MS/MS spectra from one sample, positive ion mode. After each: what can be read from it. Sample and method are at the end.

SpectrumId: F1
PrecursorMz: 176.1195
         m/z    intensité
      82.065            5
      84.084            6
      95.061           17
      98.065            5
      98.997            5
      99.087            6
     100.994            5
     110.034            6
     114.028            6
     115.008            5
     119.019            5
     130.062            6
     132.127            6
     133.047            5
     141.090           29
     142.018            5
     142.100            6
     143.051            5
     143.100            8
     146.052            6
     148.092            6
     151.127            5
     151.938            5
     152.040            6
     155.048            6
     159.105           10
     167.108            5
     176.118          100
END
By mass alone: 82.065 C5H8N+. Observed at 161 s.

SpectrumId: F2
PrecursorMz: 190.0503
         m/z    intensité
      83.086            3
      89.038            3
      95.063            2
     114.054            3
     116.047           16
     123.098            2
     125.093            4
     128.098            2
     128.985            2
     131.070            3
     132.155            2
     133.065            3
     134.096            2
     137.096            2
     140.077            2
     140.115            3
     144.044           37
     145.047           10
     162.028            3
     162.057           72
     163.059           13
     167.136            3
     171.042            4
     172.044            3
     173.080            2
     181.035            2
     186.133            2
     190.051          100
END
Composition C10H8NO3+; not identified further. This scan alone may not settle the call. Observed at 161 s.

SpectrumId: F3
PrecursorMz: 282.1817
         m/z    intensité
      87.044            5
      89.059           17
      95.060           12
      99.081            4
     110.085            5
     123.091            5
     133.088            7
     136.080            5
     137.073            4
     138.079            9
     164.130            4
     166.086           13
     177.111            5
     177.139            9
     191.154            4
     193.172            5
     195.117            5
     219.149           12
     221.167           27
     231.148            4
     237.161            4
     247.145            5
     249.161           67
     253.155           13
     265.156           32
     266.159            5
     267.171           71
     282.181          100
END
Tentative composition C14H24N3O3+. Observed at 161 s.

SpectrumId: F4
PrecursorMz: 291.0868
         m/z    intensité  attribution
      91.055            4
      95.063            4
      98.097            4
     107.051            8
     111.046            3
     121.063            5
     123.044           71    C7H7O2+
     129.103            5
     130.050            5
     135.048            3
     139.039          100    C7H7O3+
     140.042            7
     143.049            4    C10H7O+
     144.082            3
     144.102            4
     147.043           21    C9H7O2+
     161.059            7   C10H9O2+
     163.039            4
     165.055           16    C9H9O3+
     177.053            3
     179.073            4
     181.048            3
     207.066           16  C11H11O4+
     226.178            4
     272.150            3
     289.186            3
     289.207            5
     291.084           14  precursor
END
[M+H]+ of C15H14O6, probably epicatechin, Oc1cc(O)c2c(c1)OC(c1ccc(O)c(O)c1)C(O)C2. Observed at 162 s.
Possible structures for C15H14O6 [M+H]+ (probability): 0.80 epicatechin, Oc1cc(O)c2c(c1)OC(c1ccc(O)c(O)c1)C(O)C2; 0.20 not listed

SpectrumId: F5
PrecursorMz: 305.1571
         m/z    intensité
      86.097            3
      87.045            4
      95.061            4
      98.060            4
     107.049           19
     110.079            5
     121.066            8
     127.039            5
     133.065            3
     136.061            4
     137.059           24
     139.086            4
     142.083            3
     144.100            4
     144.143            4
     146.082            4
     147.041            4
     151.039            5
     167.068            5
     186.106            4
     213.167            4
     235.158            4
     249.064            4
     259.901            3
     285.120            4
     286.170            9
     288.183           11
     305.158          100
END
By mass alone: 95.061 C5H7N2+, 86.097 C5H12N+. Observed at 162 s.

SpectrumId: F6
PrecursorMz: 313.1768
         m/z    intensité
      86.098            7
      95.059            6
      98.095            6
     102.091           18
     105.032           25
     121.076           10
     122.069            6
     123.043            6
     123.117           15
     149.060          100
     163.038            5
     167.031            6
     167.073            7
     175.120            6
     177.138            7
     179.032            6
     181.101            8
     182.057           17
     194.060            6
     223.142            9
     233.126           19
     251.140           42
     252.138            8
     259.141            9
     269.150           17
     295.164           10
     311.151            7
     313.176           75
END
Candidate ion formulas, none certain: C15H25N2O5+ (72% of fragment height). Top candidate: [M+H]+ of C15H24N2O5. Under C15H25N2O5+: peaks explained: 269.150 C13H21N2O4+, 251.140 C13H19N2O3+, 181.101 C14H13+, 177.138 C11H17N2+, 149.060 C9H9O2+, 123.117 C9H15+, 123.043 C7H7O2+, 121.076 C7H9N2+, 102.091 C5H12NO+. Observed at 163 s.

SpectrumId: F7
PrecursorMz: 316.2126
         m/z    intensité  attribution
      81.035            6     C5H5O+
      81.069            8      C6H9+
      84.081           14    C5H10N+
      85.029           13    C4H5O2+
      87.043            6
     102.091           88   C5H12NO+
     105.033           41     C7H5O+
     123.043            7
     123.116           13     C9H15+
     128.107            7   C7H14NO+
     132.030            6   C4H6NO4+
     139.076            9   C8H11O2+
     149.060          100    C9H9O2+
     150.062            9
     163.040            6    C9H7O3+
     167.069           15
     175.099            9
     179.035            8
     182.058           18
     185.081            7   C9H13O4+
     194.058           25
     197.082           27
     209.081           29
     227.090           10
     251.091           11
     259.113            7
     263.093           16
     316.211           59  precursor
END
Composition C16H30NO5+; not identified further. This scan alone may not settle the call. Observed at 164 s.

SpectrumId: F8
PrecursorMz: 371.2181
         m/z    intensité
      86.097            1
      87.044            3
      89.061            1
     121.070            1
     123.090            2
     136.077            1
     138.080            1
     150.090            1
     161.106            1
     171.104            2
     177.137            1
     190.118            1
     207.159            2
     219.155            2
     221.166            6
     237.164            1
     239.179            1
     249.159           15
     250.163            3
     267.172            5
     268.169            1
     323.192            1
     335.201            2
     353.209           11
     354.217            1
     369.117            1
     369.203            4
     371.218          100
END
Tentative composition C18H31N2O6+. This scan alone may not settle the call. Observed at 165 s.

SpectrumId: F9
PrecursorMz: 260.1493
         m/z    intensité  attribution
      75.027            3
      87.045            5    C4H7O2+
      88.043            2
      95.061            5
      99.044            3
     100.039           28   C4H6NO2+
     103.055            7      C8H7+
     116.071           48  C5H10NO2+
     118.051            7
     120.081          100    C8H10N+
     121.067            6
     130.086            2
     142.121            4
     146.045           63   C5H8NO4+
     146.079            2
     147.048            4
     170.069            4
     179.108            3
     196.169            5
     198.150            4
     204.107            2
     214.143            7
     215.129            3
     216.149            5
     240.181            2
     242.178            5
     244.151            2
     260.150            4  precursor
END
Ion C12H22NO5+, likely [M+H]+ of C12H21NO5; structure open. Observed at 166 s.

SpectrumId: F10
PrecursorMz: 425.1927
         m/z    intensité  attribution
      86.098           12
      91.053           10
     107.048            9
     116.072           23
     120.081           16    C8H10N+
     124.081           11
     129.067           12  C5H9N2O2+
     132.081           14    C9H10N+
     143.081           10 C6H11N2O2+
     147.097           10
     156.078           12
     171.082           13
     184.072           23  C9H12O4+•
     187.100           11 C12H13NO+•
     213.122           14
     263.143           31   C19H19O+
     264.123           22 C14H18NO4+
     265.140           14 C10H21N2O6+
     282.144           14
     341.149           29 C19H21N2O4+
     342.161           21
     389.172          100 C20H25N2O6+
     390.171           15
     407.184           48
     408.189           19
     423.216           13
     423.258           20
     425.196           15  precursor
END
Ion C20H29N2O8+, likely [M+H]+ of C20H28N2O8; structure open. This scan alone may not settle the call. Observed at 167 s.
Possible structures for C20H28N2O8 [M+H]+ (probability): 0.16 O=C(CNC(Cc1ccccc1)C(=O)N1CCCC1C(=O)O)C(O)C(O)C(O)CO (in silico); 0.03 O=C(O)C1CCCN1C(=O)C(Cc1ccccc1)NCC1(O)OC(CO)C(O)C1O (in silico); 0.81 not listed

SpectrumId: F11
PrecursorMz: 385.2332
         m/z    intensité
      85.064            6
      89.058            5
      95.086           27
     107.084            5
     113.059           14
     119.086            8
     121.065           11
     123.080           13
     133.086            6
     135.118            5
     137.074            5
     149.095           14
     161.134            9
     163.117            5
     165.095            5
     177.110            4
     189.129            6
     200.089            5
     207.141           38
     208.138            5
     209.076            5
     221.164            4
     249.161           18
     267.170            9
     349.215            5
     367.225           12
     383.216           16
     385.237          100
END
By mass alone: 133.086 C6H13O3+, 123.080 C8H11O+, 121.065 C8H9O+, 119.086 C9H11+, 95.086 C7H11+. Observed at 167 s.

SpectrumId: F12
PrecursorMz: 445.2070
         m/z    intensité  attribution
      85.029            6    C4H5O2+
     111.045            4
     119.087            6
     120.085            4
     121.066            4     C8H9O+
     123.046            4
     127.041            3
     129.069            3
     131.086            6    C10H11+
     133.065            3
     145.050            4    C6H9O4+
     145.102            3
     147.082            5
     149.098            4
     159.116            6    C12H15+
     175.075            4
     189.090            3
     193.085            9  C11H13O3+
     199.113            5
     201.128            4
     217.124            7
     229.152            3
     247.133           18  C15H19O3+
     248.137            7
     265.145          100  C15H21O4+
     266.147           22
     317.103            4
     443.258            3
END
[M+H]+ of C21H32O10; a weak lead is dihydrophaseic acid 4-O-glucoside, CC(C=CC1(O)C2(C)COC1(C)CC(OC1OC(CO)C(O)C(O)C1O)C2)=CC(=O)O or something close to it. Observed at 167 s.
Possible structures for C21H32O10 [M+H]+ (probability): 0.68 dihydrophaseic acid 4-O-glucoside, CC(C=CC1(O)C2(C)COC1(C)CC(OC1OC(CO)C(O)C(O)C1O)C2)=CC(=O)O; 0.09 CC1C2(OC3OC(CO)C(O)C(O)C3O)CC34CC(=O)OC3(CC(O)C4C)C1(C)CO2; 0.23 not listed

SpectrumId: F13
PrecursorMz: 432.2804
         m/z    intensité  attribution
      81.070            7      C6H9+
      84.045            7    C4H6NO+
      84.080            9    C5H10N+
      86.096           11    C5H12N+
      89.060           88    C4H9O2+
      95.058           10
     120.079            9
     127.038           12    C6H7O3+
     133.086          100   C6H13O3+
     134.090            8
     151.112            7   C10H15O+
     157.137            8
     172.129            8
     177.112           61   C8H17O4+
     180.103            8
     209.135            8
     221.140           13 C13H19NO2+•
     265.165            8
     283.171           11
     290.159            8
     371.232           11
     415.197           15
     415.256           46 C18H39O10+
     416.230            8
     416.252           11
     417.276            9
     430.237           17
     430.291           10
END
Tentative composition C18H42NO10+. Observed at 168 s.

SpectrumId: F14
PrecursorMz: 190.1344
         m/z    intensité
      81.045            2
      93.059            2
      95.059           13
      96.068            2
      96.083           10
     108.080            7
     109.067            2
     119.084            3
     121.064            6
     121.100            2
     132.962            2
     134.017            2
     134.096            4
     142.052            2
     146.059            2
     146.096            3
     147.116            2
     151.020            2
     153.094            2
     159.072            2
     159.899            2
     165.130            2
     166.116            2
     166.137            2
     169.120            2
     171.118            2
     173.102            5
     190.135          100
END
Composition C11H16N3+; not identified further. This scan alone may not settle the call. Observed at 168 s.

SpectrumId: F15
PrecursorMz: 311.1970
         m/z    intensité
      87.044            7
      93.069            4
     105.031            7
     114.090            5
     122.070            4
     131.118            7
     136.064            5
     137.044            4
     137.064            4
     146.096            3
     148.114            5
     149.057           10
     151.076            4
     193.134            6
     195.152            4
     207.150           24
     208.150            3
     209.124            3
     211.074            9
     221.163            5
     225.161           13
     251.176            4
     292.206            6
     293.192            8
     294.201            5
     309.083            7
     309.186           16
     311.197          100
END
Tentative composition C16H27N2O4+. Observed at 169 s.

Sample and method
Species: Homo sapiens
Acquired on: maXis
Sample: clinical group: vaginal birth; extract: 90% EtOH; treatment: antibiotic use within <6 months; material: stool
Study: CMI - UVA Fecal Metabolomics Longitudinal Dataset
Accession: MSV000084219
